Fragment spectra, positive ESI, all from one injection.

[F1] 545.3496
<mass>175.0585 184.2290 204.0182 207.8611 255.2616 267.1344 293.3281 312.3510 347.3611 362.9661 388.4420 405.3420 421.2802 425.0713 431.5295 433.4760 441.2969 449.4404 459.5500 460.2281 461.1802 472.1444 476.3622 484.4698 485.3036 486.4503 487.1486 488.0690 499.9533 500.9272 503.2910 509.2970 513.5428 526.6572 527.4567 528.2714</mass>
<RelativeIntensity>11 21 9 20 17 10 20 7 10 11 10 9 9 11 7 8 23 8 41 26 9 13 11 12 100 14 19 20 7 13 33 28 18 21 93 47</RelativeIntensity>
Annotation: Ion formula probably C31H50N2O4P+. Another ion of the same compound would help confirm this. Much of the strong signal is not assigned to this ion. Retention time: 17.2 min.

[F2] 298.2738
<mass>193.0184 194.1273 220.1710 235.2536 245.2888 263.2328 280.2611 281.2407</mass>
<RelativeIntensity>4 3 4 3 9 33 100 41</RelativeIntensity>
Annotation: Ion formula C18H36NO2+; adduct and structure open. Retention time: 17.3 min.

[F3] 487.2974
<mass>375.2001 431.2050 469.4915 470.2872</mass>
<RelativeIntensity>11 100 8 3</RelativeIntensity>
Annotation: Ion formula C29H44O4P+; adduct and structure open. This scan alone may not settle the call. Much of the strong signal is not assigned to this ion. Retention time: 17.4 min.

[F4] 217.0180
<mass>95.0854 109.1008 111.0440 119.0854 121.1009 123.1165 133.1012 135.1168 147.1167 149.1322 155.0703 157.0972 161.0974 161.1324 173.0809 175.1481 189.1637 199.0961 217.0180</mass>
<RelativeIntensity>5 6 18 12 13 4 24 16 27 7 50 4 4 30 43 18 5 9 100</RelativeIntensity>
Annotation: Small ions: 111.0440 C6H7O2+. No formula scored well. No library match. Retention time: 17.4 min.

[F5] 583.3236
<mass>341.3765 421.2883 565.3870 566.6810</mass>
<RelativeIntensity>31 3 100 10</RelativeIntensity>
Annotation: Ion formula probably C32H48NaO8+. Much of the strong signal is not assigned to this ion. Retention time: 17.5 min.

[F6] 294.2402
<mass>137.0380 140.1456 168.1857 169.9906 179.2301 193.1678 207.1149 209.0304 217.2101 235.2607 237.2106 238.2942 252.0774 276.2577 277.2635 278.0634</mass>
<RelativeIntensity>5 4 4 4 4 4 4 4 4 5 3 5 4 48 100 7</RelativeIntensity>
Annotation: Ion formula probably C16H33NNaO2+. Another ion of the same compound would help confirm this. Much of the strong signal is not assigned to this ion. Retention time: 17.6 min.

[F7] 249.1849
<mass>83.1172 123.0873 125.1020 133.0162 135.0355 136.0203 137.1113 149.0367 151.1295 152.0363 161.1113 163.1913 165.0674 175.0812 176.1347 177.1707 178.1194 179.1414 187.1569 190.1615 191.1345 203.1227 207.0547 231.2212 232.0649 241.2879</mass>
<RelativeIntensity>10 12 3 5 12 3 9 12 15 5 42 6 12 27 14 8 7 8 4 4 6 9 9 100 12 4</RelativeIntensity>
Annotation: Ion formula C16H25O2+; adduct and structure open. This scan alone may not settle the call. Much of the strong signal is not assigned to this ion. Retention time: 17.7 min.

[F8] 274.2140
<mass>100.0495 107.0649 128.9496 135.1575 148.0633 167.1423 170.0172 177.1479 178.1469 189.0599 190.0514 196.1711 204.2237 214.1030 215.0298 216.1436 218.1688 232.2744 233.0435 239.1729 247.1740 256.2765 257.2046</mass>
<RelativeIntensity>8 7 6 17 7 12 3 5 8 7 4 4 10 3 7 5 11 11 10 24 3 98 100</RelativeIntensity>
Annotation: Ion formula C16H29NNaO+; adduct and structure open. Another ion of the same compound would help confirm this. Retention time: 17.7 min.

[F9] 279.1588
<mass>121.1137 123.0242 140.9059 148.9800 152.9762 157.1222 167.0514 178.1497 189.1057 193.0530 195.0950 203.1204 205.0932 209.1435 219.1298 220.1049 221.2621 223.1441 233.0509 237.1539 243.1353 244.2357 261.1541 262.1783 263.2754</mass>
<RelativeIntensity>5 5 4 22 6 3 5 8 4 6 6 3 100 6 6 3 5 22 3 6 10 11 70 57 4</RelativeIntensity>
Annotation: Ion formula C16H23O4+; adduct and structure open. This scan alone may not settle the call. Much of the strong signal is not assigned to this ion. Retention time: 17.7 min.

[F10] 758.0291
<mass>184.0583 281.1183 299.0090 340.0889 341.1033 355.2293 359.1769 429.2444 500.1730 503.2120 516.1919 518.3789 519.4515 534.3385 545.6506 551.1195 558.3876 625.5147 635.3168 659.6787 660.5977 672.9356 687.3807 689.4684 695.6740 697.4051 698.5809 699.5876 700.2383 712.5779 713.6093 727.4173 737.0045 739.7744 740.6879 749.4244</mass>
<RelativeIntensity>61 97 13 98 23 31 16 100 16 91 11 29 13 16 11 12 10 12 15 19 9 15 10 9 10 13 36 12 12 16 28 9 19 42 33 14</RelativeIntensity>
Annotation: Likely siloxane background ion. This scan alone may not settle the call. Retention time: 17.8 min.

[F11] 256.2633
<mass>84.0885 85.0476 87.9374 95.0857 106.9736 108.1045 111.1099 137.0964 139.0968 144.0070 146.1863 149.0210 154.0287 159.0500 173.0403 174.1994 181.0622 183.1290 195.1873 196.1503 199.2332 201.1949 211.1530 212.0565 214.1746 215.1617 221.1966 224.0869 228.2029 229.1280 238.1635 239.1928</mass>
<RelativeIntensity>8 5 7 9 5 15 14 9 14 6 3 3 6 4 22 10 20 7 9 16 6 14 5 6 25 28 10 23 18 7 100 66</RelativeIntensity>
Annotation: No formula scored well. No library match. Retention time: 17.8 min.

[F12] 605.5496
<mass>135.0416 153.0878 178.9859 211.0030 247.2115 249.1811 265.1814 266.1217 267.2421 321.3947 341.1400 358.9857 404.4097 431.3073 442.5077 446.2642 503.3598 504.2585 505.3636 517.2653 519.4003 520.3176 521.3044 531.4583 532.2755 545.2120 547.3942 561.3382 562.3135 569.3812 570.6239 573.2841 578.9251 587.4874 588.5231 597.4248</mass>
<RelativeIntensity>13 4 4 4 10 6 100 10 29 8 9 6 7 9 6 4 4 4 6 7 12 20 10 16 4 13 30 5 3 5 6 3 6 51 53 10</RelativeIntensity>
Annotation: Ion formula C39H73O4+; adduct and structure open. This scan alone may not settle the call. Retention time: 17.8 min.

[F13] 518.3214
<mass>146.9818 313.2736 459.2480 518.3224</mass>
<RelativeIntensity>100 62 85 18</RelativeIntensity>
<annotation>"C2H5NaO4P+" "C19H37O3+" "C21H41NaO7P+" "precursor"</annotation>
Annotation: A weak lead: LPC 16:0, C24H50NO7P, [M+Na]+. Retention time: 17.8 min.

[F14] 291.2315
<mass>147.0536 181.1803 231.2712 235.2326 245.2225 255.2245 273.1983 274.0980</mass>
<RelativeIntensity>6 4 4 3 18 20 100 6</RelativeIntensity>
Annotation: Ion formula C19H31O2+; adduct and structure open. This scan alone may not settle the call. Much of the strong signal is not assigned to this ion. Retention time: 17.9 min.

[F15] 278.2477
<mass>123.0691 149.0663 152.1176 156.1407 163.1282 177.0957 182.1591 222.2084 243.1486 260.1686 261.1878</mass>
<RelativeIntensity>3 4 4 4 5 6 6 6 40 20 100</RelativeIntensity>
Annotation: Ion formula C18H32NO+; adduct and structure open. This scan alone may not settle the call. Much of the strong signal is not assigned to this ion. Retention time: 17.9 min.

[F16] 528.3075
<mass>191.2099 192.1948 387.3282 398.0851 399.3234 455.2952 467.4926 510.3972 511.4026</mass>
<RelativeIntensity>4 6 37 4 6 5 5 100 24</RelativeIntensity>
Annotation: Ion formula C27H47NO7P+; adduct and structure open. This scan alone may not settle the call. Much of the strong signal is not assigned to this ion. Retention time: 18.0 min.

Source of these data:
Sample origin: Homo sapiens
MS platform: LTQ Orbitrap Velos
Treatment: MERS-CoV expressing RFP infection
Time: 7 hours
Method: lipidomics, positive mode
Material: Calu-3 2B4 cells
Project: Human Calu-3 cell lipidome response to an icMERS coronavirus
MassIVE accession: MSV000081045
